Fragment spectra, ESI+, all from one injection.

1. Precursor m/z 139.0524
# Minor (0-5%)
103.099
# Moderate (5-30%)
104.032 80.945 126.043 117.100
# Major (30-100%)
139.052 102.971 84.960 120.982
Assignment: Reads as inorganic or metal-containing ion. Retention 1.8 min.

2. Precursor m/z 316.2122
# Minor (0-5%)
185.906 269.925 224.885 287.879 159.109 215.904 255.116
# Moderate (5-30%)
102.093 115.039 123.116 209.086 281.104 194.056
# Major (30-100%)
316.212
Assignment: Composition C16H30NO5+; not identified further. A better scan would help confirm this. Retention 2.2 min.

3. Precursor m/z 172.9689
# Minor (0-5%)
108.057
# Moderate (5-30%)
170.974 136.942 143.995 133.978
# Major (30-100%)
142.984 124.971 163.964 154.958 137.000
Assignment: Reads as inorganic or metal-containing ion. A better scan would help confirm this. Retention 2.3 min.

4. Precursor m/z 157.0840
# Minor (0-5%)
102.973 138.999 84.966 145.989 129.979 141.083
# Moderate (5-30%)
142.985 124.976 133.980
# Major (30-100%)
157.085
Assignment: Reads as inorganic or metal-containing ion. Retention 2.0 min.

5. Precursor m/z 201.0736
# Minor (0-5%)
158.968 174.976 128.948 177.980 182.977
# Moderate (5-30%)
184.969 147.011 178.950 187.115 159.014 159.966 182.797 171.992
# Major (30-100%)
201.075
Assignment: Reads as inorganic or metal-containing ion. A better scan would help confirm this. Retention 2.0 min.

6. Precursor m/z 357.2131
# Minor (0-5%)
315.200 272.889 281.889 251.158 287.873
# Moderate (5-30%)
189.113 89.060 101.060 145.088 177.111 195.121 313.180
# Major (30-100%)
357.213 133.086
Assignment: Tentative composition C15H33O9+. Retention 2.2 min.
Possible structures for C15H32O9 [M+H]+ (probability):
  19% OCCOCCOCC(COCCOCCO)OCCOCCO
  13% OCCOCCOCCOCCOCCOCCOCC(O)CO
  10% 1,3-bis[2-[2-(2-hydroxyethoxy)ethoxy]ethoxy]propan-2-ol, OCCOCCOCCOCC(O)COCCOCCOCCO
  8% OCCOCCOCC(COCCO)(COCCO)COCCO
  7% COC(O)COCCOCCOCCOCCOCCOCCO
  43% other
Assigned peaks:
  89.060: C4H9O2+
  101.060: C5H9O2+
  133.086: C6H13O3+
  177.111: C8H17O4+
  189.113: C9H17O4+
  195.121: C8H19O5+
  357.213: C15H33O9+ (precursor)

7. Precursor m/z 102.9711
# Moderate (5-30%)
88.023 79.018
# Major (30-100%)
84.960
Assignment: Reads as inorganic or metal-containing ion. A better scan would help confirm this. Retention 1.9 min.

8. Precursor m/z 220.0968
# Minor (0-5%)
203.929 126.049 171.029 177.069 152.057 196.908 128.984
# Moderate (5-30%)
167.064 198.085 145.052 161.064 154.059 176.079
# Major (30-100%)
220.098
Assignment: Tentative composition C12H14NO3+. A better scan would help confirm this. Retention 2.4 min.

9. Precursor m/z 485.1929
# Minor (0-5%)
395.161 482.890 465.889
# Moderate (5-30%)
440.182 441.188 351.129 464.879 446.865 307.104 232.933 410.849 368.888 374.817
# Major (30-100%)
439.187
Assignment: Neutral losses: CH2O2 to 439.187. Candidate ion formulas, none certain: C25H29N2O8+ (score 0.24, explains 45%). Retention 2.4 min.

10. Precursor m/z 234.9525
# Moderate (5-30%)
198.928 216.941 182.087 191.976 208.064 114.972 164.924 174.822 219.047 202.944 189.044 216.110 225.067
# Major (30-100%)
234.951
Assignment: Reads as inorganic or metal-containing ion. A better scan would help confirm this. Retention 1.7 min.

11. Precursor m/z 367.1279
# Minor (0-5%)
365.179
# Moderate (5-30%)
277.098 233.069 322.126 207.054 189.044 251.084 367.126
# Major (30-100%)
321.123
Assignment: Neutral losses: CH2O2 to 321.123. Candidate ion formulas, none certain: C20H19N2O5+ (score 0.77, explains 80%). The first would be C20H18N2O5 as [M+H]+. If C20H19N2O5+: peaks explained: 321.123 C19H17N2O3+, 277.098 C17H13N2O2+, 251.084 C15H11N2O2+, 233.069 C15H9N2O+, 207.054 C13H7N2O+. Retention 2.0 min.

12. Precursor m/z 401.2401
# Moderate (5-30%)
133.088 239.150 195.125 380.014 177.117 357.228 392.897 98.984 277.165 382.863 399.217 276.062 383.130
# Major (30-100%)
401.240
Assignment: Composition C17H37O10+; not identified further. A better scan would help confirm this. Retention 2.4 min.

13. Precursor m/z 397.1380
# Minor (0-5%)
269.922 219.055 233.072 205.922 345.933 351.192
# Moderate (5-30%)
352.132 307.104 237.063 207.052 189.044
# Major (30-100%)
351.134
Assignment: Neutral losses: CH2O2 to 351.134. Candidate ion formulas, none certain: C21H21N2O6+ (score 0.46, explains 68%). Retention 1.9 min.

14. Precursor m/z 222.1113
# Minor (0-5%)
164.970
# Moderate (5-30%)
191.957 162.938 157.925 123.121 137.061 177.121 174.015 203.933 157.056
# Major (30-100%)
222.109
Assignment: Tentative composition C10H17NNaO3+. This ion alone may not settle the call. Retention 2.1 min.

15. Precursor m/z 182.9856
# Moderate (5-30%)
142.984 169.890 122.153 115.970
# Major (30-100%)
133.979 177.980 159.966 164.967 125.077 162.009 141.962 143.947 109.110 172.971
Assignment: Reads as inorganic or metal-containing ion. A better scan would help confirm this. Retention 1.7 min.

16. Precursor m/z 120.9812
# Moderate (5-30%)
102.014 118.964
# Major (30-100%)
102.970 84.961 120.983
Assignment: Reads as inorganic or metal-containing ion. A better scan would help confirm this. Retention 2.4 min.

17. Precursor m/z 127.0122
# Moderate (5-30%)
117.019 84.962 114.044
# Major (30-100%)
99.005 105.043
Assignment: Reads as inorganic or metal-containing ion. A better scan would help confirm this. Retention 1.7 min.

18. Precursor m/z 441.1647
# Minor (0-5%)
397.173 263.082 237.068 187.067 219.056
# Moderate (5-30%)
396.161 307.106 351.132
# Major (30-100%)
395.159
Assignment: Neutral losses: CH2O2 to 395.159. Candidate ion formulas, none certain: C23H25N2O7+ (score 0.53, explains 83%). The first would be C23H24N2O7 as [M+H]+. If C23H25N2O7+: peaks explained: 397.173 C22H25N2O5+, 395.159 C22H23N2O5+, 351.132 C20H19N2O4+, 307.106 C18H15N2O3+. Retention 2.2 min.

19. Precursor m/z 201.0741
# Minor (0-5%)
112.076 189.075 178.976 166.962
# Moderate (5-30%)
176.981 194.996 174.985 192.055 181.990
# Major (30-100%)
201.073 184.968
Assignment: Reads as inorganic or metal-containing ion. A better scan would help confirm this. Retention 2.4 min.

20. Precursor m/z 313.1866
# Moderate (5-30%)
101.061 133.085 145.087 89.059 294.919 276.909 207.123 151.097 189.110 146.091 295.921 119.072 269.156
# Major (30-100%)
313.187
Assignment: Ion C13H29O8+, likely [M+H]+ of C13H28O8; structure open. Retention 2.0 min.

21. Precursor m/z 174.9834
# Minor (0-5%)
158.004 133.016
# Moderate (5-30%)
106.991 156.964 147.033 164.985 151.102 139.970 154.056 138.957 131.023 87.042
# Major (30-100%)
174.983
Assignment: Reads as inorganic or metal-containing ion. A better scan would help confirm this. Retention 1.8 min.

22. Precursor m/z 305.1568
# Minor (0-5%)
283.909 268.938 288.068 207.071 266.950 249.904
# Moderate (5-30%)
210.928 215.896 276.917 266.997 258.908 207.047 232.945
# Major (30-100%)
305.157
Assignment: Tentative composition C12H26NaO7+. This ion alone may not settle the call. Retention 1.8 min.

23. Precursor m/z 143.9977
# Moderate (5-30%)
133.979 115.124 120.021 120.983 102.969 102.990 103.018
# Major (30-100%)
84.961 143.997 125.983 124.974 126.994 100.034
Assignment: Reads as inorganic or metal-containing ion. Retention 2.0 min.

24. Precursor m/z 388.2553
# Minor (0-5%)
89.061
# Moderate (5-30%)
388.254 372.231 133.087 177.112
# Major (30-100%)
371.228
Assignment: Likely Octaethylene glycol, OCCOCCOCCOCCOCCOCCOCCOCCO (C16H34O9, [M+NH4]+). Likely class: Organooxygen compounds. Retention 2.4 min.
Possible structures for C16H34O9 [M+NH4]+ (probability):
  89% Octaethylene glycol, OCCOCCOCCOCCOCCOCCOCCOCCO
  11% other
Assigned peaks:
  133.087: C6H13O3+ (*CCOCCOCCO)
  177.112: C8H17O4+ (*CCOCCOCCOCCO)
  371.228: C16H35O9+ (NH3 lost)
  388.254: C16H38NO9+ (precursor)

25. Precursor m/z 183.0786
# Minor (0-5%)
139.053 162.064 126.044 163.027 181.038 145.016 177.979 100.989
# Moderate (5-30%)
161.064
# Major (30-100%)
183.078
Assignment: Reads as inorganic or metal-containing ion. A better scan would help confirm this. Retention 2.3 min.

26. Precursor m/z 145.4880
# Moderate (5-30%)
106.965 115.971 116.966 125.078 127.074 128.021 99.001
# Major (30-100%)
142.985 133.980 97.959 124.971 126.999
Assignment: Reads as inorganic or metal-containing ion. Retention 2.1 min.

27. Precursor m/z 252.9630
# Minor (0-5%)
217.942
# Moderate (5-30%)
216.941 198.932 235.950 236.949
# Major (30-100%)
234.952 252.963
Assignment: Reads as inorganic or metal-containing ion. Retention 1.9 min.

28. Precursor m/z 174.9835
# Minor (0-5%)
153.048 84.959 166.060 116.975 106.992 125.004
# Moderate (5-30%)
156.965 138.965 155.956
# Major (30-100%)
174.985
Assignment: Reads as inorganic or metal-containing ion. A better scan would help confirm this. Retention 2.3 min.

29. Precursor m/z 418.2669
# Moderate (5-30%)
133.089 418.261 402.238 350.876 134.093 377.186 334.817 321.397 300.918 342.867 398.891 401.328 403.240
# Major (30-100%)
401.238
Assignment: Tentative composition C17H40NO10+. Likely class: Glycerolipids. A better scan would help confirm this. Retention 2.4 min.
Assigned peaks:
  401.238: C17H37O10+ (NH3 lost)
  418.261: C17H40NO10+ (precursor)

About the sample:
Sample origin: Homo sapiens
MS platform: maXis
Study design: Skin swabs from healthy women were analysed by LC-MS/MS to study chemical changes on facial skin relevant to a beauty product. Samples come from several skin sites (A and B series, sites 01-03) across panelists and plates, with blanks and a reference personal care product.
Sample metadata: extract: ethanol-water 1:1; method: C18 reverse phase, ESI positive, maXis; clinical group: healthy; material: facial skin swab
Study: Shiseido skin samples
Accession: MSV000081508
